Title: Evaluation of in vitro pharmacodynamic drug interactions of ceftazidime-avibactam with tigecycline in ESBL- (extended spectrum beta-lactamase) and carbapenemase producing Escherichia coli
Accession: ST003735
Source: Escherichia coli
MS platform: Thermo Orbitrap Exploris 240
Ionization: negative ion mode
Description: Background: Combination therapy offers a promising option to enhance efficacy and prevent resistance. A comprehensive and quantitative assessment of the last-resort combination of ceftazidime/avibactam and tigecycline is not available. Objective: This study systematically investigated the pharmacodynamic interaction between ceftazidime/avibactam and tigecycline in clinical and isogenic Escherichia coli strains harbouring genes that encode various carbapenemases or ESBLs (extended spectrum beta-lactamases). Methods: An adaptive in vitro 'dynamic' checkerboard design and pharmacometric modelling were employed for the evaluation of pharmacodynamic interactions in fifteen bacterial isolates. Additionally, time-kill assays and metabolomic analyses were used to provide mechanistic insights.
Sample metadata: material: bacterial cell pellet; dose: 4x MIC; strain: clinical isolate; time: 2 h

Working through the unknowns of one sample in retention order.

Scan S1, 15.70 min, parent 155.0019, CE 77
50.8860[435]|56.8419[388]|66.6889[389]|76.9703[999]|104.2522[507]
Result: Tentative composition C3H7O5S-. A better scan would help confirm this.

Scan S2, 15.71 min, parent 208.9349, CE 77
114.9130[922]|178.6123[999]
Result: Tentative composition C5H3Cl2N2OS-. A better scan would help confirm this. Much of the strong signal is not assigned to this ion.

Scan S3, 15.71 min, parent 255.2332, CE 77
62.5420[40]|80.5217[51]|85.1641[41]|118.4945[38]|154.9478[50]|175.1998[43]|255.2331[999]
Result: The ion is C16H31O2-. A better scan would help confirm this.

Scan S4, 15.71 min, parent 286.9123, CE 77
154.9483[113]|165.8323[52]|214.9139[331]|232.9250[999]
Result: Likely inorganic or metal-containing ion. A better scan would help confirm this. Estimated probability 0.78.

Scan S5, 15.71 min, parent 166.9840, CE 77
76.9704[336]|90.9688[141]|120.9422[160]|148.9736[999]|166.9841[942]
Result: Likely inorganic or metal-containing ion. Estimated probability 0.80.

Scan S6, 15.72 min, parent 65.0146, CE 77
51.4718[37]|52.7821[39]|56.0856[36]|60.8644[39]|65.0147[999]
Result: The ion is C3HN2-. A better scan would help confirm this.

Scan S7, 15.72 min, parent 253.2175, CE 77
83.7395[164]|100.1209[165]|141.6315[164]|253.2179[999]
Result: The ion is C16H29O2-. A better scan would help confirm this. The spectrum may be mixed.

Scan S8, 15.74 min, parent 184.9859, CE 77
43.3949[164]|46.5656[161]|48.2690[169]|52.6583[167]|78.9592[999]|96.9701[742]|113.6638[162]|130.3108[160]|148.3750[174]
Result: Tentatively 3-phosphoglyceric acid, O=C(O)C(O)COP(=O)(O)O (C3H7O7P, [M-H]-). Estimated probability 0.59.
Peak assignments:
m/z 78.9592 O3P-
m/z 96.9701 H2O4P-
Structure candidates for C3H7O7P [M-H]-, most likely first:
3-phosphoglyceric acid, O=C(O)C(O)COP(=O)(O)O 59%
2-phosphoglyceric acid, O=C(O)C(CO)OP(=O)(O)O 22%
phosphono 2,3-dihydroxypropanoate, O=C(OP(=O)(O)O)C(O)CO 3%
none of these 16%

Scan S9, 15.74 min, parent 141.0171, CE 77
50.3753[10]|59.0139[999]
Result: Tentative composition C4H6NaO4-. This ion alone may not settle the call. Estimated probability 0.84.
Peak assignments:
m/z 59.0139 C2H3O2-

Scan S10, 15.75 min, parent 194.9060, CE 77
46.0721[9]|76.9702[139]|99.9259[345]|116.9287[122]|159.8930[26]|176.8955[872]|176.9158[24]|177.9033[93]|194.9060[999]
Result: Likely inorganic or metal-containing ion. Estimated probability 0.80.

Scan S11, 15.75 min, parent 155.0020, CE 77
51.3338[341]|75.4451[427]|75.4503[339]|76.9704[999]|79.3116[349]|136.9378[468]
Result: Tentative composition C3H7O5S-. A better scan would help confirm this.

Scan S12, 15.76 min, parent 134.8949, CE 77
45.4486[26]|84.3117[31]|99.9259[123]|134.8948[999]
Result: Likely inorganic or metal-containing ion. A better scan would help confirm this. Estimated probability 0.78.

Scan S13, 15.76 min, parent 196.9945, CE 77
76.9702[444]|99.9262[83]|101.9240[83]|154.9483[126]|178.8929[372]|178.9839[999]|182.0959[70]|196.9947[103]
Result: Likely inorganic or metal-containing ion. Estimated probability 0.80.

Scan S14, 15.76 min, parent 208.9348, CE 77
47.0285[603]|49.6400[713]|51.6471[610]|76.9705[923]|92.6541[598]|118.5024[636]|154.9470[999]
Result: Tentative composition C5H3Cl2N2OS-. A better scan would help confirm this. Much of the strong signal is not assigned to this ion.

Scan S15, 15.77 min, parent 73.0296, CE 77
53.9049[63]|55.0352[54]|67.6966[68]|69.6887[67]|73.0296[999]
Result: The ion is C3H5O2-. A better scan would help confirm this.

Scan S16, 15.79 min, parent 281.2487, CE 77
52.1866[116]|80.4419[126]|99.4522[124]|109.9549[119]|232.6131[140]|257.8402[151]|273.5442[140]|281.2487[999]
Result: Tentative composition C18H33O2-. A better scan would help confirm this.

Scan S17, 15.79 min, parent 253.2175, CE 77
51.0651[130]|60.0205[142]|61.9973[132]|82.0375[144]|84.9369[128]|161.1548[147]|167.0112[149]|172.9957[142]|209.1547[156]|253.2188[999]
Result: The ion is C16H29O2-. Much of the strong signal is not assigned to this ion. The spectrum may be mixed.

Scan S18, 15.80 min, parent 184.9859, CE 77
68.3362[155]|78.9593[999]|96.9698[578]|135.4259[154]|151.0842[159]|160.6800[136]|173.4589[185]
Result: Tentatively 3-phosphoglyceric acid, O=C(O)C(O)COP(=O)(O)O or a related isomer (C3H7O7P, [M-H]-). Estimated probability 0.52.
Peak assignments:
m/z 78.9593 O3P-
m/z 96.9698 H2O4P-
Structure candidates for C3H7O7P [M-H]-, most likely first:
3-phosphoglyceric acid, O=C(O)C(O)COP(=O)(O)O 42%
2-phosphoglyceric acid, O=C(O)C(CO)OP(=O)(O)O 27%
(3-hydroperoxy-2-oxopropyl) dihydrogen phosphate, O=C(COO)COP(=O)(O)O 6%
none of these 25%

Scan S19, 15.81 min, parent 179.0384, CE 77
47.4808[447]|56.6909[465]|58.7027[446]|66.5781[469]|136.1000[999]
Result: Likely inorganic or metal-containing ion. A better scan would help confirm this. Estimated probability 0.78.

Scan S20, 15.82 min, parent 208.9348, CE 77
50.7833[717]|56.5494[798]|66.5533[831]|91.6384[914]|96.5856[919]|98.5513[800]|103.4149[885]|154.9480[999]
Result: Tentative composition C5H3Cl2N2OS-. A better scan would help confirm this. Much of the strong signal is not assigned to this ion.

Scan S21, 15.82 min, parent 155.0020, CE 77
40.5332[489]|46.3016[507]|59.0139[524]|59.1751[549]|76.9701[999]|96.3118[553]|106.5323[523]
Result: Tentative composition C3H7O5S-.

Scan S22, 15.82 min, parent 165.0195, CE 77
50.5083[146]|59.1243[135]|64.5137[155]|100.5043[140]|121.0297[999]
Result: C8H5O4-; most likely C8H6O4 as [M-H]-. No structure assigned. A better scan would help confirm this. Estimated probability 0.91.
Peak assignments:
m/z 121.0297 C7H5O2-

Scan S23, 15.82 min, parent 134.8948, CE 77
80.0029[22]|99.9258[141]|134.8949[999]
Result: Likely inorganic or metal-containing ion. Estimated probability 0.80.

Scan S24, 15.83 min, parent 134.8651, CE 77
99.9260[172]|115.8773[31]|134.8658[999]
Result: Likely inorganic or metal-containing ion. A better scan would help confirm this. Estimated probability 0.74. The spectrum may be mixed.

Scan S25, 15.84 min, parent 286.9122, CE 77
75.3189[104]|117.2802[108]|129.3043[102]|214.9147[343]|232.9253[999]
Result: Likely inorganic or metal-containing ion. A better scan would help confirm this. Estimated probability 0.78.

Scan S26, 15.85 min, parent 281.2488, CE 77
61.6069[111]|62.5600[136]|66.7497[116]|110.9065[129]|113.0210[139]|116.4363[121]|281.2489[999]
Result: The ion is C18H33O2-. A better scan would help confirm this.

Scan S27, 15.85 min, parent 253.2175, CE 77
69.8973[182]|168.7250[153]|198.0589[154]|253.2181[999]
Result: The ion is C16H29O2-. A better scan would help confirm this. The spectrum may be mixed.

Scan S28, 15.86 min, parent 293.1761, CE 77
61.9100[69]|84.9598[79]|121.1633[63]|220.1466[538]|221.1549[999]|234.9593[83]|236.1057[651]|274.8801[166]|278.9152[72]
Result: Candidate ion formulas, none certain: C17H25O4-, score 0.88. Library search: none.

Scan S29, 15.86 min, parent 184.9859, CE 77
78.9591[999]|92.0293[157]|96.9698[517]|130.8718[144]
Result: Tentatively 3-phosphoglyceric acid, O=C(O)C(O)COP(=O)(O)O or a related isomer (C3H7O7P, [M-H]-). Estimated probability 0.52.
Peak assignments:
m/z 78.9591 O3P-
m/z 96.9698 H2O4P-
Structure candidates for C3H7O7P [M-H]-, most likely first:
3-phosphoglyceric acid, O=C(O)C(O)COP(=O)(O)O 48%
2-phosphoglyceric acid, O=C(O)C(CO)OP(=O)(O)O 15%
none of these 37%

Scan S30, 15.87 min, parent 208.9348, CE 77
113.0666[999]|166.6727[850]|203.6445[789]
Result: Tentative composition C5H3Cl2N2OS-. A better scan would help confirm this. Much of the strong signal is not assigned to this ion.

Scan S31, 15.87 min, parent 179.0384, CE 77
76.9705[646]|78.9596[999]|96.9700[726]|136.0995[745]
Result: Likely inorganic or metal-containing ion. Estimated probability 0.80.

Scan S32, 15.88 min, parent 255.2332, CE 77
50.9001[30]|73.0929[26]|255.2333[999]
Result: Tentative composition C16H31O2-. A better scan would help confirm this.

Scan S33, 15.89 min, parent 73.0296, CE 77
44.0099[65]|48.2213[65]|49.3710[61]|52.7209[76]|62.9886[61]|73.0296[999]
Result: Tentative composition C3H5O2-. A better scan would help confirm this.

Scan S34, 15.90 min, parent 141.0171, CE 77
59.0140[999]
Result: Tentative composition C4H6NaO4-. This ion alone may not settle the call. Estimated probability 0.83.
Peak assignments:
m/z 59.0140 C2H3O2-
